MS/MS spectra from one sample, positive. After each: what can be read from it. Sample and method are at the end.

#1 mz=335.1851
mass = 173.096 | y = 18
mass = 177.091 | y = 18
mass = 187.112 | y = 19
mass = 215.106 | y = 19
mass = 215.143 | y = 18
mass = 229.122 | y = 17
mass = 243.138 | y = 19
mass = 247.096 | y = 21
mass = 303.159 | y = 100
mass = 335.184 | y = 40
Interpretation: The ion is C19H27O5+. RT 7.7 min.
Annotated peaks: 335.184: C19H27O5+ (precursor) | 247.096: C14H15O4+ | 243.138: C16H19O2+ | 187.112: C13H15O+ | 177.091: C11H13O2+ | 173.096: C12H13O+

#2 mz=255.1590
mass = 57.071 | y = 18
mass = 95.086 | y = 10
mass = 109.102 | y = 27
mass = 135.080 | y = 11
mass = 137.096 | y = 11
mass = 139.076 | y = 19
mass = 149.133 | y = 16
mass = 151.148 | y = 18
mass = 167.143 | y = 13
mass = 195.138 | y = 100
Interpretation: Ion C14H23O4+, likely [M+H]+ of C14H22O4; structure open. RT 7.7 min.
Annotated peaks: 195.138: C12H19O2+ | 167.143: C11H19O+ | 151.148: C11H19+ | 149.133: C11H17+ | 139.076: C8H11O2+ | 137.096: C9H13O+ | 135.080: C9H11O+ | 109.102: C8H13+ | 95.086: C7H11+ | 57.071: C4H9+

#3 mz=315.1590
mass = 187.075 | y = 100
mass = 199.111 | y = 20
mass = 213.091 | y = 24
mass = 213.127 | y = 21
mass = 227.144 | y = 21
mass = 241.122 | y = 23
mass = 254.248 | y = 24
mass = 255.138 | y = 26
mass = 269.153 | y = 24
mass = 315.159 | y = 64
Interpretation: Ion C19H23O4+, likely [M+H]+ of C19H22O4; structure open. RT 7.8 min.
Chance of each structure for C19H22O4 [M+H]+: CC(=O)c1ccc2c(c1)C(=O)CC1C(C)(C(=O)O)CCCC21C: 0.47 | something else: 0.53
Annotated peaks: 315.159: C19H23O4+ (precursor) | 269.153: C18H21O2+ | 255.138: C17H19O2+ | 227.144: C16H19O+ | 213.127: C15H17O+ | 213.091: C14H13O2+ | 187.075: C12H11O2+

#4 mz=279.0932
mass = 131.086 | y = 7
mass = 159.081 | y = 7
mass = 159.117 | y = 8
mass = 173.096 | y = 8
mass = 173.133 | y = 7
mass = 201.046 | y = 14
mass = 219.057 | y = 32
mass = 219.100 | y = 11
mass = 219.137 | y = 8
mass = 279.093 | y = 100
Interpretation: Ion formula probably C18H16OP+. RT 7.8 min.

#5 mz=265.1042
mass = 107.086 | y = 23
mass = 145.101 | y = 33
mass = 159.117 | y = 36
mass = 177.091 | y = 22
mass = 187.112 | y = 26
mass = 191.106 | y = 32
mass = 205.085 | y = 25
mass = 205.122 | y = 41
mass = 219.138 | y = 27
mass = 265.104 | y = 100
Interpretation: Low-mass fragments fit 107.086 C8H11+. RT 7.8 min.

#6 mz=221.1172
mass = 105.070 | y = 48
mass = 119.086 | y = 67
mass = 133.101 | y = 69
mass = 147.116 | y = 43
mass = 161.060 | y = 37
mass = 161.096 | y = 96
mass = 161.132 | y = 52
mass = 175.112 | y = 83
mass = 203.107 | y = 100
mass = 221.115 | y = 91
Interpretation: Mass differences fit H2O to 203.107, CH2O2 to 175.112, C2H4O2 to 161.096, C2H2O3 to 147.116. Low-mass fragments fit 133.101 C10H13+, 119.086 C9H11+, 105.070 C8H9+. RT 7.8 min.

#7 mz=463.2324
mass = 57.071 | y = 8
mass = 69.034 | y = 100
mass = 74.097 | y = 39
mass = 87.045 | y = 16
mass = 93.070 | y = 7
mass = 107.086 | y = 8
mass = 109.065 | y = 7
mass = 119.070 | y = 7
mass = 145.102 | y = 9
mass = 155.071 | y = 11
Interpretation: Ion formula probably C25H35O8+. RT 7.9 min.
Annotated peaks: 155.071: C8H11O3+ | 145.102: C11H13+ | 119.070: C5H11O3+ | 109.065: C7H9O+ | 107.086: C8H11+ | 93.070: C7H9+ | 87.045: C4H7O2+ | 69.034: C4H5O+ | 57.071: C4H9+

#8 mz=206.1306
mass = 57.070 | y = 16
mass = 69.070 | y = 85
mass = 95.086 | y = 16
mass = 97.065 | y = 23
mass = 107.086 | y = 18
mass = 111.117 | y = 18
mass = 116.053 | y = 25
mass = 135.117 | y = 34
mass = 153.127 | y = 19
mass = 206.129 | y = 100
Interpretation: Low-mass fragments fit 111.117 C8H15+, 107.086 C8H11+, 97.065 C6H9O+, 95.086 C7H11+, 69.070 C5H9+, 57.070 C4H9+. RT 7.9 min.

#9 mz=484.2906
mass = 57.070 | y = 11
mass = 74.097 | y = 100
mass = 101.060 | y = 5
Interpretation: Ion formula probably C25H42NO8+. Another ion of the same compound would help confirm this. RT 7.9 min.
Annotated peaks: 101.060: C5H9O2+ | 74.097: C4H12N+ | 57.070: C4H9+

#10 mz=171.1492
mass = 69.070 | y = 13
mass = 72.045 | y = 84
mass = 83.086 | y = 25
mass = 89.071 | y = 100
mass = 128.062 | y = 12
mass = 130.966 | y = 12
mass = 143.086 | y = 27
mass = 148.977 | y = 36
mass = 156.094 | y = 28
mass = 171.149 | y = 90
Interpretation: Tentatively 3-Cyclohexyl-1,1-dimethylurea, CN(C)C(=O)NC1CCCCC1 (C9H18N2O, [M+H]+). RT 7.9 min.
Chance of each structure for C9H18N2O [M+H]+: 3-Cyclohexyl-1,1-dimethylurea, CN(C)C(=O)NC1CCCCC1: 0.54 | something else: 0.46
Annotated peaks: 171.149: C9H19N2O+ (precursor) | 89.071: C3H9N2O+ | 83.086: C6H11+ | 72.045: C3H6NO+ | 69.070: C5H9+

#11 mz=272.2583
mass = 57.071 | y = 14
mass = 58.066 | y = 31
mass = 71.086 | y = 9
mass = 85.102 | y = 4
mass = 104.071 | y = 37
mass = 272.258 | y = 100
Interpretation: Likely 2-(Dodecyldimethylammonio)acetate, CCCCCCCCCCCC[N+](C)(C)CC(=O)[O-] or a close isomer (C16H33NO2, [M+H]+). RT 8.1 min.
Chance of each structure for C16H33NO2 [M+H]+: 2-(Dodecyldimethylammonio)acetate, CCCCCCCCCCCC[N+](C)(C)CC(=O)[O-]: 0.82 | something else: 0.18
Annotated peaks: 272.258: C16H34NO2+ (precursor) | 104.071: C4H10NO2+ | 85.102: C6H13+ | 71.086: C5H11+ | 58.066: C3H8N+ | 57.071: C4H9+

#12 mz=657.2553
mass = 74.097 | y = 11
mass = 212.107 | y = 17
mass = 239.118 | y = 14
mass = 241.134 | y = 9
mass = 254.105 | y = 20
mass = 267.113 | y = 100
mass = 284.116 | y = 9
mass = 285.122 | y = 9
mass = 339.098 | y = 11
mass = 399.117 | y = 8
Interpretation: Ion formula probably C35H37N4O9+. Class: Tetrapyrroles and derivatives. RT 8.3 min.
Annotated peaks: 339.098: C18H15N2O5+ | 267.113: C16H15N2O2+ | 254.105: C15H14N2O2+• | 241.134: C15H17N2O+ | 239.118: C15H15N2O+ | 212.107: C14H14NO+ | 74.097: C4H12N+

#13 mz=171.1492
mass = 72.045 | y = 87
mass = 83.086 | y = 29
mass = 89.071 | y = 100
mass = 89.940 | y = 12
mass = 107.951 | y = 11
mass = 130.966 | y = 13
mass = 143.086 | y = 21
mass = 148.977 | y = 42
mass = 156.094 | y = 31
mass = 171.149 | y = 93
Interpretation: Tentatively 3-Cyclohexyl-1,1-dimethylurea, CN(C)C(=O)NC1CCCCC1 (C9H18N2O, [M+H]+). RT 8.4 min.
Chance of each structure for C9H18N2O [M+H]+: 3-Cyclohexyl-1,1-dimethylurea, CN(C)C(=O)NC1CCCCC1: 0.54 | something else: 0.46
Annotated peaks: 171.149: C9H19N2O+ (precursor) | 89.071: C3H9N2O+ | 83.086: C6H11+ | 72.045: C3H6NO+

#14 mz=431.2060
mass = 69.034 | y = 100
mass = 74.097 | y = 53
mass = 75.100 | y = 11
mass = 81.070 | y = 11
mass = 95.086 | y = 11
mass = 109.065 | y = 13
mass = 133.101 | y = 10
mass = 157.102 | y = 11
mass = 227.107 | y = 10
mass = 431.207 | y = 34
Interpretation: Ion formula probably C24H31O7+. RT 8.4 min.
Annotated peaks: 431.207: C24H31O7+ (precursor) | 227.107: C15H15O2+ | 157.102: C12H13+ | 133.101: C10H13+ | 109.065: C7H9O+ | 95.086: C7H11+ | 81.070: C6H9+ | 69.034: C4H5O+

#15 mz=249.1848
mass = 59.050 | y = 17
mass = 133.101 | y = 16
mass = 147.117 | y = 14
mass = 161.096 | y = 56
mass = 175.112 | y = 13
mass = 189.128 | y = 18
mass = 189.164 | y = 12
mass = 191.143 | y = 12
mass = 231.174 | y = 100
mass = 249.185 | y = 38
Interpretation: Ion C16H25O2+, likely [M+H]+ of C16H24O2; structure open. RT 8.4 min.
Annotated peaks: 249.185: C16H25O2+ (precursor) | 231.174: C16H23O+ | 191.143: C13H19O+ | 189.164: C14H21+ | 189.128: C13H17O+ | 175.112: C12H15O+ | 161.096: C11H13O+ | 147.117: C11H15+ | 133.101: C10H13+ | 59.050: C3H7O+

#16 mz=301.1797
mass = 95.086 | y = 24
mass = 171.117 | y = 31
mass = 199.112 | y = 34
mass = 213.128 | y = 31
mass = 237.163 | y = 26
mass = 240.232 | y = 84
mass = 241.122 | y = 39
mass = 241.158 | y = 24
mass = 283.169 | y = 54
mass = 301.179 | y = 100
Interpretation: The ion is C19H25O3+. RT 8.4 min.
Annotated peaks: 301.179: C19H25O3+ (precursor) | 213.128: C15H17O+ | 199.112: C14H15O+ | 171.117: C13H15+ | 95.086: C7H11+

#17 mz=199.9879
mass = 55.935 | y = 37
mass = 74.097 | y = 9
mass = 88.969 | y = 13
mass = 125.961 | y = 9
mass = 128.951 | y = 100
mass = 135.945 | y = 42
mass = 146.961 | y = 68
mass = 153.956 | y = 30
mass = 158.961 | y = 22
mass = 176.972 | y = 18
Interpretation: Likely inorganic or metal-containing ion. RT 8.4 min.

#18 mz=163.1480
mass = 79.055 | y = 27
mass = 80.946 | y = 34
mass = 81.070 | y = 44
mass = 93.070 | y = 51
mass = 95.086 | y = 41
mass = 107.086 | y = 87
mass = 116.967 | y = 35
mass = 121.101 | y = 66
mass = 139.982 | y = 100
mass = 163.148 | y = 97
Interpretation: The ion is C12H19+. Possibly formed in the source. RT 8.4 min.
Annotated peaks: 163.148: C12H19+ (precursor) | 121.101: C9H13+ | 107.086: C8H11+ | 95.086: C7H11+ | 93.070: C7H9+ | 81.070: C6H9+ | 79.055: C6H7+

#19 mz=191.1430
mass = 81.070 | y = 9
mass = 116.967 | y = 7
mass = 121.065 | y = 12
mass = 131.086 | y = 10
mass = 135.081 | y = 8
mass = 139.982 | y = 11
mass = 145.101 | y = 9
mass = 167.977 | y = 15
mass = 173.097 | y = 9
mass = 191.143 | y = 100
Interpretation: The ion is C13H19O+. RT 8.5 min.
Annotated peaks: 191.143: C13H19O+ (precursor) | 145.101: C11H13+ | 135.081: C9H11O+ | 131.086: C10H11+ | 121.065: C8H9O+ | 81.070: C6H9+

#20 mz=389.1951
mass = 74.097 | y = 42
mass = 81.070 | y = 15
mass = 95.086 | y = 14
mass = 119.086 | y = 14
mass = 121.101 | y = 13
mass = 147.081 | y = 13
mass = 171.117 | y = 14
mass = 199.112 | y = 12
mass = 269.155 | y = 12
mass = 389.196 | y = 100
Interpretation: Ion formula probably C22H29O6+. Another ion of the same compound would help confirm this. RT 8.5 min.
Annotated peaks: 389.196: C22H29O6+ (precursor) | 269.155: C18H21O2+ | 199.112: C14H15O+ | 171.117: C13H15+ | 147.081: C10H11O+ | 121.101: C9H13+ | 119.086: C9H11+ | 95.086: C7H11+ | 81.070: C6H9+

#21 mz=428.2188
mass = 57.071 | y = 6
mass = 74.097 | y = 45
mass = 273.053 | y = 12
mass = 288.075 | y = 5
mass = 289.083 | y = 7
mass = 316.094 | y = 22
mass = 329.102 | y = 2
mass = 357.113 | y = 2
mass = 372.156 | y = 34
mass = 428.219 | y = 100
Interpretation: Mass differences fit C4H8 to 372.156. Ranked ion formulas (unconfirmed): C24H34N3S2+ 0.62. Top candidate: [M+H]+ of C24H33N3S2. If C24H34N3S2+: peaks explained: 372.156 C20H26N3S2+, 316.094 C16H18N3S2+, 289.083 C15H17N2S2+, 273.053 C14H13N2S2+, 74.097 C4H12N+, 57.071 C4H9+. RT 8.5 min.

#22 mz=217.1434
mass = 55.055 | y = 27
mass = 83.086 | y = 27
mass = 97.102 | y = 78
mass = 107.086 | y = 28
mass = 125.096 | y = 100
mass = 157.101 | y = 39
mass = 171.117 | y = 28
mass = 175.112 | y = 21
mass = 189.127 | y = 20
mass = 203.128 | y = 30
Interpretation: Ion C11H21O4+, likely [M+H]+ of C11H20O4; structure open. RT 8.6 min.
Chance of each structure for C11H20O4 [M+H]+: Dimethyl azelate, COC(=O)CCCCCCCC(=O)OC: 0.17 | 10-Methoxy-10-oxodecanoic acid, COC(=O)CCCCCCCCC(=O)O: 0.05 | Undecanedioic acid, O=C(O)CCCCCCCCCC(=O)O: 0.05 | something else: 0.73
Annotated peaks: 203.128: C10H19O4+ | 125.096: C8H13O+ | 107.086: C8H11+ | 97.102: C7H13+ | 83.086: C6H11+ | 55.055: C4H7+

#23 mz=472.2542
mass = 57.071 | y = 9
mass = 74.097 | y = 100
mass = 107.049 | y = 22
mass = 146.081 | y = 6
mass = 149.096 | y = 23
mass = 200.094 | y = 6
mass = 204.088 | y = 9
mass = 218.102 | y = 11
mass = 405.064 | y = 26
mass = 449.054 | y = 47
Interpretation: Low-mass fragments fit 149.096 C10H13O+, 146.081 C6H12NO3+, 107.049 C7H7O+, 74.097 C4H12N+. RT 8.6 min.

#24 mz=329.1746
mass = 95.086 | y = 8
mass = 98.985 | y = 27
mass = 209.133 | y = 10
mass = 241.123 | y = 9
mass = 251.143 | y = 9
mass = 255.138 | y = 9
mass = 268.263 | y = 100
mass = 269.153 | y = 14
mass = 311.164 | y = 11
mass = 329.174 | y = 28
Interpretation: The ion is C20H25O4+. Some main peaks are unassigned, so the spectrum may be mixed. RT 8.7 min.

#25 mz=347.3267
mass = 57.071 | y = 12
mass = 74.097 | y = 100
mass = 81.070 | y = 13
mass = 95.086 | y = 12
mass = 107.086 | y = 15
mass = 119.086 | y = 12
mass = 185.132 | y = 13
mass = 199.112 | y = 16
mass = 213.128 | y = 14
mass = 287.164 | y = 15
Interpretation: Low-mass fragments fit 119.086 C9H11+, 107.086 C8H11+, 95.086 C7H11+, 81.070 C6H9+, 74.097 C4H12N+. Ranked ion formulas (unconfirmed): C19H43N2O3+ 0.31. RT 8.7 min.

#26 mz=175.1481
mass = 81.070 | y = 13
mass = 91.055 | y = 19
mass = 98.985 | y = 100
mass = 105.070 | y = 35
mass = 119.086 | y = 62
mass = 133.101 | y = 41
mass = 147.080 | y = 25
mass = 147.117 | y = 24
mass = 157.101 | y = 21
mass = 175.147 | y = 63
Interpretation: The ion is C13H19+. Possibly formed in the source. RT 8.7 min.
Annotated peaks: 175.147: C13H19+ (precursor) | 147.117: C11H15+ | 133.101: C10H13+ | 119.086: C9H11+ | 105.070: C8H9+ | 91.055: C7H7+ | 81.070: C6H9+

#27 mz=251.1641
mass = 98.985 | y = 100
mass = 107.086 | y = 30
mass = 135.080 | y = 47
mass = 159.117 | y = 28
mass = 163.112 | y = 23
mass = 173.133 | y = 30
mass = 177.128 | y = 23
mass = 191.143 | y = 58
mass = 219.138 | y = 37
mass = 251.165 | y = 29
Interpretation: Ion C15H23O3+, likely [M+H]+ of C15H22O3; structure open. RT 8.8 min.
Annotated peaks: 251.165: C15H23O3+ (precursor) | 219.138: C14H19O2+ | 191.143: C13H19O+ | 177.128: C12H17O+ | 173.133: C13H17+ | 163.112: C11H15O+ | 159.117: C12H15+ | 135.080: C9H11O+ | 107.086: C8H11+

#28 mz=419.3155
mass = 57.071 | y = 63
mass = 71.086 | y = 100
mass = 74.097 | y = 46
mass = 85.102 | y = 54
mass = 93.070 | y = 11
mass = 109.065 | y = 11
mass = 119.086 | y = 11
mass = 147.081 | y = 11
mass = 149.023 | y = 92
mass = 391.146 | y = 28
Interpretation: Tentatively Diisononyl phthalate, CC(C)CCCCCCOC(=O)c1ccccc1C(=O)OCCCCCCC(C)C or a related isomer (C26H42O4, [M+H]+). Class: Benzene and substituted derivatives. RT 8.8 min.
Chance of each structure for C26H42O4 [M+H]+: Diisononyl phthalate, CC(C)CCCCCCOC(=O)c1ccccc1C(=O)OCCCCCCC(C)C: 0.61 | Maxacalcitol, C=C1C(=CC=C2CCCC3(C)C2CCC3C(C)OCCC(C)(C)O)CC(O)CC1O: 0.06 | Bis(3,5,5-trimethylhexyl) phthalate, CC(CCOC(=O)c1ccccc1C(=O)OCCC(C)CC(C)(C)C)CC(C)(C)C: 0.06 | bis(2,3-dimethylheptan-2-yl) benzene-1,2-dicarboxylate, CCCCC(C)C(C)(C)OC(=O)c1ccccc1C(=O)OC(C)(C)C(C)CCCC: 0.06 | Dinonyl phthalate, CCCCCCCCCOC(=O)c1ccccc1C(=O)OCCCCCCCCC: 0.05 | something else: 0.16
Annotated peaks: 149.023: C8H5O3+ | 147.081: C10H11O+ | 119.086: C9H11+ | 109.065: C7H9O+ | 93.070: C7H9+ | 85.102: C6H13+ | 71.086: C5H11+ | 57.071: C4H9+

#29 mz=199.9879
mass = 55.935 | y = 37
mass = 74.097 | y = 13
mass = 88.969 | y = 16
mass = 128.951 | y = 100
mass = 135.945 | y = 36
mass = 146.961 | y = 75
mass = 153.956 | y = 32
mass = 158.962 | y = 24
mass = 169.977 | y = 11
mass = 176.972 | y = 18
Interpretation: Likely inorganic or metal-containing ion. RT 8.9 min.

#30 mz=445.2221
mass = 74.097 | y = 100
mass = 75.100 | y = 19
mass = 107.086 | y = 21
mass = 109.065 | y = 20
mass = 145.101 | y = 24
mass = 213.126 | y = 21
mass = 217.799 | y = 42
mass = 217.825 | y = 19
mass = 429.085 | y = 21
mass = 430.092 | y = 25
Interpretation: Ion formula probably C25H33O7+. RT 8.9 min.

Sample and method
Source given for the study: environmental samples
Mass spectrometer: Q Exactive HF
Preparation in this study: Seawater extracted on PPL solid phase cartridges; algal tissue extracts; LC-MS/MS on Q Exactive HF.
Sample: extract: PPL solid phase extraction; material: seawater dissolved organic matter; setting: kelp forest site 2; water position: Benthos
Title: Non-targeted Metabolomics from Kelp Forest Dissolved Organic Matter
